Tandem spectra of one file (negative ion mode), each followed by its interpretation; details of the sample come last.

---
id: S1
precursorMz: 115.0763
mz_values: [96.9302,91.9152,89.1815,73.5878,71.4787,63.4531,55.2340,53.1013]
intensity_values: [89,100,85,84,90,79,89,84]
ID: Ion formula C6H11O2-; adduct and structure open. A better scan would help confirm this. Some main peaks are unassigned, so the spectrum may be mixed. The spectrum may be mixed. Eluted at 14.3 min. Collision energy 35.

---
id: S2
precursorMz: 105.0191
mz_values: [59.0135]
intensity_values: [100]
assignment: ["C2H3O2- (loss of CH2O2)"]
ID: Ion formula C3H5O4-; adduct and structure open. A better scan would help confirm this. Confidence 0.98. Eluted at 14.3 min. Collision energy 35.

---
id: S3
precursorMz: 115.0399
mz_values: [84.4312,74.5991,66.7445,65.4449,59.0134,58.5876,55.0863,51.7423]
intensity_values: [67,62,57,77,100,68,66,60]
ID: Ion formula C5H7O3-; adduct and structure open. A better scan would help confirm this. Some main peaks are unassigned, so the spectrum may be mixed. The spectrum may be mixed. Eluted at 14.3 min. Collision energy 35.

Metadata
Source: Vibrio cholerae
MS platform: Thermo Fusion Orbitrap
Sample metadata: material: bacterial cells; method: hilic neg; strain: N16961 background; factor: mutanat; sample source: Bacterial origin
Study: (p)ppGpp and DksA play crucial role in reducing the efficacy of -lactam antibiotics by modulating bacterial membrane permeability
